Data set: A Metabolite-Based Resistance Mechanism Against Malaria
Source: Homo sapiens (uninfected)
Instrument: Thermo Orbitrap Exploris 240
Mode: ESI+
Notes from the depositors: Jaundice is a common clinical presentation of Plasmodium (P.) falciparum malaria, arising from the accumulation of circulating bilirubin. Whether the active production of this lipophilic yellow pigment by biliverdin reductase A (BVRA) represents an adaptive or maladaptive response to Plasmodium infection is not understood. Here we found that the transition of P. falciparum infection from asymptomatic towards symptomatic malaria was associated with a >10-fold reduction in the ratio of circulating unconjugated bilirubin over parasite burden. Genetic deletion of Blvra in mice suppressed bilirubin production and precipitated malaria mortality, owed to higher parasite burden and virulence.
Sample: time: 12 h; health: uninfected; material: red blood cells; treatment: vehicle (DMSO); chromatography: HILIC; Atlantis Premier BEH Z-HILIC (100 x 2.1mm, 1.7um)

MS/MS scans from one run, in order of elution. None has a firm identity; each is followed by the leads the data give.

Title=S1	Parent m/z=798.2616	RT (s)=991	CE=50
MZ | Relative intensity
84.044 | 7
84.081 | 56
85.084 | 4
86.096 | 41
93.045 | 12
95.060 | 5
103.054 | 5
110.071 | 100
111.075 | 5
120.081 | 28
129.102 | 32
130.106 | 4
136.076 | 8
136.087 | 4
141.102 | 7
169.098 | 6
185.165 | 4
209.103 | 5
Small ions: 141.102 C7H13N2O+, 136.076 C8H10NO+, 129.102 C6H13N2O+, 120.081 C8H10N+, 110.071 C5H8N3+, 103.054 C8H7+, 93.045 C5H5N2+, 86.096 C5H12N+, 84.081 C5H10N+, 84.044 C4H6NO+. Commonly read as 120.081 (phenylalanine immonium), 110.071 (histidine immonium), 86.096 (leucine or isoleucine immonium), though other structures fit. The spectrum may be mixed.

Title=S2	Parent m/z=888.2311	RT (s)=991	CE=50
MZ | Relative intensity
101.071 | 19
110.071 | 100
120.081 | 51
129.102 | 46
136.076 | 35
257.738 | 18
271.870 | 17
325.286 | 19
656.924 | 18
Small ions: 129.102 C6H13N2O+, 120.081 C8H10N+, 110.071 C5H8N3+, 101.071 C4H9N2O+. Commonly read as 120.081 (phenylalanine immonium), 110.071 (histidine immonium), though other structures fit. The spectrum may be mixed.

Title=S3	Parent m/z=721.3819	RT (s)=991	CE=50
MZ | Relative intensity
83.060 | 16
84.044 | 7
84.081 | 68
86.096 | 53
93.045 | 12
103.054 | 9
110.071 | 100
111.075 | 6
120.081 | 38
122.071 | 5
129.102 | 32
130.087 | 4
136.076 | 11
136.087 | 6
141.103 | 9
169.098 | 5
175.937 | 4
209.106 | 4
Small ions: 136.076 C8H10NO+, 129.102 C6H13N2O+, 120.081 C8H10N+, 110.071 C5H8N3+, 103.054 C8H7+, 93.045 C5H5N2+, 86.096 C5H12N+, 84.081 C5H10N+, 84.044 C4H6NO+, 83.060 C4H7N2+. Commonly read as 120.081 (phenylalanine immonium), 110.071 (histidine immonium), 86.096 (leucine or isoleucine immonium), though other structures fit. The spectrum may be mixed.
